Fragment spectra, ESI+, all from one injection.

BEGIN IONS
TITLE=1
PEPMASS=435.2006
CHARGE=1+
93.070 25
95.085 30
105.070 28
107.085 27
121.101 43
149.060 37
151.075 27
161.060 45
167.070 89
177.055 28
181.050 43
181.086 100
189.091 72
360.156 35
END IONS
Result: C23H31O8+; most likely C23H30O8 as [M+H]+. No structure assigned. Confidence 0.76. RT = 9.2 min

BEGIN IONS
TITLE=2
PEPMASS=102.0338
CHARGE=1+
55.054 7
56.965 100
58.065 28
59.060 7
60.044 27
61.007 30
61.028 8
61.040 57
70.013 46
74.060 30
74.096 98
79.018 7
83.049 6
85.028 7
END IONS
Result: Unassigned. RT = 9.4 min

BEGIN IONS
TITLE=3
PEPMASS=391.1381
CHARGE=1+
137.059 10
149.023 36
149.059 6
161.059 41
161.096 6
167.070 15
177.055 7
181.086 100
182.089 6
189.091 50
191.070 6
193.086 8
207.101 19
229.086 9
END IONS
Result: C20H23O8+; most likely C20H22O8 as [M+H]+. No structure assigned. Confidence 0.85. RT = 9.2 min

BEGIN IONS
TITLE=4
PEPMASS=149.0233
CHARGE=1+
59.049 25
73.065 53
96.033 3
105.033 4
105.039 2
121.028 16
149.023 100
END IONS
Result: Ion formula probably C8H5O3+. This scan alone may not settle the call. RT = 9.2 min

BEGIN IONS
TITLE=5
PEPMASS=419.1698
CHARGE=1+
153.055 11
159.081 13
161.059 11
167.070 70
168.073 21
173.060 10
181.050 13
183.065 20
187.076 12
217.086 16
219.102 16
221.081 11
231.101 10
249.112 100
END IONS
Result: C22H27O8+; most likely C22H26O8 as [M+H]+. No structure assigned. Confidence 0.77. RT = 9.3 min.
Candidates for C22H26O8 [M+H]+, with the chance of each: syringaresinol, COc1cc(C2OCC3C(c4cc(OC)c(O)c(OC)c4)OCC23)cc(OC)c1O, p=8%; COc1cc2c(c(OC)c1O)C1c3c(cc(OC)c(O)c3OC)OCC(C2)C1CO, p=6%; something else, p=86%

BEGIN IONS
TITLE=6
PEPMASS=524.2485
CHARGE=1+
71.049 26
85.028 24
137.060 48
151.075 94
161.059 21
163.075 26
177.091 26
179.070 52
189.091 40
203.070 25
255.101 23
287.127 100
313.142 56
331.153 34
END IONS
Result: Tentatively COc1ccc(C2Oc3c(OC)cc(CCCO)cc3C2COC2OC(C)C(O)C(O)C2O)cc1O or a related isomer (C26H34O10, [M+NH4]+). Class: 2-arylbenzofuran flavonoids. Confidence 0.52. RT = 9.1 min.
Candidates for C26H34O10 [M+NH4]+, with the chance of each: Icariside E4, COc1cc(C2Oc3c(OC)cc(CCCO)cc3C2CO)ccc1OC1OC(C)C(O)C(O)C1O, p=30%; Dihydrodehydrodiconiferyl alcohol 9-O-, COc1cc(C2Oc3c(OC)cc(CCCO)cc3C2COC2OC(C)C(O)C(O)C2O)ccc1O, p=7%; COc1ccc(C2Oc3c(OC)cc(CCCO)cc3C2COC2OC(C)C(O)C(O)C2O)cc1O, p=3%; something else, p=60%

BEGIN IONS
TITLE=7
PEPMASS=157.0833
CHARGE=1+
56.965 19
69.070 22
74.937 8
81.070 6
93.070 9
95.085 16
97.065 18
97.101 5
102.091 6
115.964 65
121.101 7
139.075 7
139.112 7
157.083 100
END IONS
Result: Ion formula probably C6H14NaO3+. This scan alone may not settle the call. RT = 9.4 min

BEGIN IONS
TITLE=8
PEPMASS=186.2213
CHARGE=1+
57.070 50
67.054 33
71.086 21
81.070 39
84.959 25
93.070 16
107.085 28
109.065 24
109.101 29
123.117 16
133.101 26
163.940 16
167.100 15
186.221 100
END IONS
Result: Ion formula C12H28N+; adduct and structure open. RT = 9.1 min

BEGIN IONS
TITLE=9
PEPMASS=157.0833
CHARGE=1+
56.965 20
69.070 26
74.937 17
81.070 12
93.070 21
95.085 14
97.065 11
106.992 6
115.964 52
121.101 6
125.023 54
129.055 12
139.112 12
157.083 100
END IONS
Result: Ion formula probably C6H14NaO3+. This scan alone may not settle the call. Some main peaks are unassigned, so the spectrum may be mixed. RT = 9.1 min

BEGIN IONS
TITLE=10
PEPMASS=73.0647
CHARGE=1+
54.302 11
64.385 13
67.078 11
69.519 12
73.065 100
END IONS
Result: Ion formula C4H9O+; adduct and structure open. This scan alone may not settle the call. RT = 9.3 min

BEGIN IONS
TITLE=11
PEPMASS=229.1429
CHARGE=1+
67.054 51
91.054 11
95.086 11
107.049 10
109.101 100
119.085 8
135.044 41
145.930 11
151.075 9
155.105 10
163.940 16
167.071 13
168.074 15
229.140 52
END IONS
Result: Ion formula probably C12H21O4+. Confidence 0.79. RT = 9.1 min.
Candidates for C12H20O4 [M+H]+, with the chance of each: 1,10-dimethyl ester-2-decenedioic acid, COC(=O)C=CCCCCCCC(=O)OC, p=16%; methyl 3-acetyloxy-2-methylideneoctanoate, C=C(C(=O)OC)C(CCCCC)OC(C)=O, p=3%; something else, p=81%

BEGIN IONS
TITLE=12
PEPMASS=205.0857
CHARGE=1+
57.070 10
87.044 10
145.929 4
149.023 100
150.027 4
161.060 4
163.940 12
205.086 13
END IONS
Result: [M+H-H2O]+ of C12H14O4; best candidate, uncertain: Monobutyl phthalate, CCCCOC(=O)c1ccccc1C(=O)O. Confidence 0.64. RT = 9.1 min.
Candidates for C12H14O4 [M+H-H2O]+, with the chance of each: Monobutyl phthalate, CCCCOC(=O)c1ccccc1C(=O)O, p=64%; something else, p=36%

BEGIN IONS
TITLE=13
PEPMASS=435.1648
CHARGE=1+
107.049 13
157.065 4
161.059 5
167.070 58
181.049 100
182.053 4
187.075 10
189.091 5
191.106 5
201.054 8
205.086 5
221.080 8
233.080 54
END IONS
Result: Tentatively Ciwujiatone, COc1cc(C(=O)C2COC(c3cc(OC)c(O)c(OC)c3)C2CO)cc(OC)c1O or a related isomer (C22H26O9, [M+H]+). Class: Furanoid lignans. Confidence 0.52. RT = 9.3 min.
Candidates for C22H26O9 [M+H]+, with the chance of each: Ciwujiatone, COc1cc(C(=O)C2COC(c3cc(OC)c(O)c(OC)c3)C2CO)cc(OC)c1O, p=45%; COc1cc(C2OCC3C2COC3(O)c2cc(OC)c(O)c(OC)c2)cc(OC)c1O (in silico), p=3%; something else, p=52%

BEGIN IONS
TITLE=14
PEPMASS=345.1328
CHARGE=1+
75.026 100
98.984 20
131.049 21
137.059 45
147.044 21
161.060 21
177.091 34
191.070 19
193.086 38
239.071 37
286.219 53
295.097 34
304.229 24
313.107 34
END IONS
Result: Ion formula C19H21O6+; adduct and structure open. Confidence 0.91. RT = 9.3 min

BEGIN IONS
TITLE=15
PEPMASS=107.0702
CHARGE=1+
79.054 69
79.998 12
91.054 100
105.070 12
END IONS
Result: C4H11O3+; most likely C4H10O3 as [M+H]+. No structure assigned. Some main peaks are unassigned, so the spectrum may be mixed. RT = 9.4 min

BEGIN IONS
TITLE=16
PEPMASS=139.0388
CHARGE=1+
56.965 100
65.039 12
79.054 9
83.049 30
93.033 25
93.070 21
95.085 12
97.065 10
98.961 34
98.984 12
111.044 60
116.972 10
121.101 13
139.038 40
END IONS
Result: Ion formula C7H7O3+; adduct and structure open. RT = 9.3 min

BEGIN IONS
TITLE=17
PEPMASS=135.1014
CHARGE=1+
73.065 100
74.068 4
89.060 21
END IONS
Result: [M+H]+ of C6H14O3, probably 2-(2-Ethoxyethoxy)ethanol, CCOCCOCCO. Class: Organooxygen compounds. Confidence 0.80. RT = 9.3 min.
Candidates for C6H14O3 [M+H]+, with the chance of each: 2-(2-Ethoxyethoxy)ethanol, CCOCCOCCO, p=80%; something else, p=20%

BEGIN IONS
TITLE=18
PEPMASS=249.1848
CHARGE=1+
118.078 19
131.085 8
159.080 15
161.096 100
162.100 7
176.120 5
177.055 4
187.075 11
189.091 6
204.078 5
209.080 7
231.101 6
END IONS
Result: C16H25O2+; most likely C16H24O2 as [M+H]+. No structure assigned. Confidence 0.74. RT = 9.3 min

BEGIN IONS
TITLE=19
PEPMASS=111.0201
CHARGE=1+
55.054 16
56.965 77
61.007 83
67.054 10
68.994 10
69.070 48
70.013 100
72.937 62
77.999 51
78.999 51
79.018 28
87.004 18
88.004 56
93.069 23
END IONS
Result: No annotation. RT = 9.5 min

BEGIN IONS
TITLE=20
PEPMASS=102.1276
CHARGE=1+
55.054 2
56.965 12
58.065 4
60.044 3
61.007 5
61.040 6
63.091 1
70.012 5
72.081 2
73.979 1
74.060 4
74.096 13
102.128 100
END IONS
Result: [M+H]+ of C6H15N; best candidate, uncertain: Triethylamine, CCN(CC)CC. RT = 9.4 min

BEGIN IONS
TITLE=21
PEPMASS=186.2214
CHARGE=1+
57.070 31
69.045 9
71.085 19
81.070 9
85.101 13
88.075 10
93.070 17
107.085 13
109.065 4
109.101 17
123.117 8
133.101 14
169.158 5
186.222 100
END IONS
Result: Ion formula C12H28N+; adduct and structure open. RT = 9.5 min

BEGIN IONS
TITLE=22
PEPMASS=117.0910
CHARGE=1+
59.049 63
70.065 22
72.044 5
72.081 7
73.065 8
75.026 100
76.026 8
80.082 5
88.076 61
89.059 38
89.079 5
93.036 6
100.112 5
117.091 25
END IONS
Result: Possibly a dimer of the ion at 59.049. Neutral losses: C2H4 to 89.059. Small ions: 89.059 C4H9O2+, 88.076 C4H10NO+, 59.049 C3H7O+. Commonly read as 89.059 (polyethylene glycol unit), though other structures fit. RT = 9.3 min

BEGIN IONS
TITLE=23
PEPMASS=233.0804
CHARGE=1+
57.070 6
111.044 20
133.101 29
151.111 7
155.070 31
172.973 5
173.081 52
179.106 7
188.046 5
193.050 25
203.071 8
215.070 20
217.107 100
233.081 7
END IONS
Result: Ion formula probably C13H13O4+. RT = 9.2 min

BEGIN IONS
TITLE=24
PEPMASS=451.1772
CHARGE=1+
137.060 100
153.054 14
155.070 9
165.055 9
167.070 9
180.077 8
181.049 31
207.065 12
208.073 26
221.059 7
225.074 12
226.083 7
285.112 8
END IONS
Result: Formula candidates: C23H31O7S+ (score 0.15, explains 94%). Small ions: 155.070 C8H11O3+. RT = 9.2 min

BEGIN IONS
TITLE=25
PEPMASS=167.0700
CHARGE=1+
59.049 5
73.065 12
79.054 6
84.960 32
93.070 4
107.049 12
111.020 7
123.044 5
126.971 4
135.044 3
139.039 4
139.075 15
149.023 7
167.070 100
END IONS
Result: C9H11O3+; most likely C9H10O3 as [M+H]+. No structure assigned. RT = 9.3 min

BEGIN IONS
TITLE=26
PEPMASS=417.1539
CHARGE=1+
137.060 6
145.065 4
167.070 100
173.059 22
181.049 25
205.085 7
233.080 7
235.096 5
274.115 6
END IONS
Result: [M+H-H2O]+ of C22H26O9; best candidate, uncertain: Ciwujiatone, COc1cc(C(=O)C2COC(c3cc(OC)c(O)c(OC)c3)C2CO)cc(OC)c1O. Class: Furanoid lignans. Confidence 0.57. RT = 9.4 min.
Candidates for C22H26O9 [M+H-H2O]+, with the chance of each: Ciwujiatone, COc1cc(C(=O)C2COC(c3cc(OC)c(O)c(OC)c3)C2CO)cc(OC)c1O, p=57%; COc1cc(C2OCC3C2COC3(O)c2cc(OC)c(O)c(OC)c2)cc(OC)c1O (in silico), p=3%; something else, p=40%

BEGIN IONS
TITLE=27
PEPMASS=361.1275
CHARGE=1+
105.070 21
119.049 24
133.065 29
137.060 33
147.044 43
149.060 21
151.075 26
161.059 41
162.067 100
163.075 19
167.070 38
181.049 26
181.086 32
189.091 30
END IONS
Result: C19H21O7+; most likely C19H20O7 as [M+H]+. No structure assigned. Confidence 0.76. RT = 9.2 min

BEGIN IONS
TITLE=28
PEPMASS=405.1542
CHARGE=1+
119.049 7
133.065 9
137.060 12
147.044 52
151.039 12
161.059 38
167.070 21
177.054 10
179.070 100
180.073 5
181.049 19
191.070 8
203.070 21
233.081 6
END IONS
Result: C21H25O8+; most likely C21H24O8 as [M+H]+. No structure assigned. Confidence 0.86. RT = 9.4 min.
Candidates for C21H24O8 [M+H]+, with the chance of each: COc1cc(C=CC=O)ccc1OC(CO)C(O)c1cc(OC)c(O)c(OC)c1, p=30%; Nitidanin, COc1cc(C2Oc3cc(C=CCO)cc(OC)c3OC2CO)cc(OC)c1O, p=24%; C=CC(O)c1cc(OC)c2c(c1)OC(c1cc(OC)c(O)c(OC)c1)C(CO)O2, p=3%; something else, p=43%

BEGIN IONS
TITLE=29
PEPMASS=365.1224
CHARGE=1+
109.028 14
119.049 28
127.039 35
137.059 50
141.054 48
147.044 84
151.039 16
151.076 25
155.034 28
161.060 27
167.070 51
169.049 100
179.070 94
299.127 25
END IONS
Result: Formula candidates: C18H21O8+ (score 0.84, explains 94%). Small ions: 155.034 C7H7O4+. RT = 9.3 min

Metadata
Organisms in the study include: Bacteria, Fungi
MS platform: Q Exactive Plus
Study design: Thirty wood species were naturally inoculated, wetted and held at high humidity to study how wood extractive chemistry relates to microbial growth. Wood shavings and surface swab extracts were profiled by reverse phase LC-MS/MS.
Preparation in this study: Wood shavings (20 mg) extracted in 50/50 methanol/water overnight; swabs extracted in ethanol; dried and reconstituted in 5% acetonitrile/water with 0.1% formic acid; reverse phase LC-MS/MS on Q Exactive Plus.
Extract: 50% methanol soak
Method: reverse phase LC-MS/MS, Q Exactive Plus
Material: wood shavings extract
Study: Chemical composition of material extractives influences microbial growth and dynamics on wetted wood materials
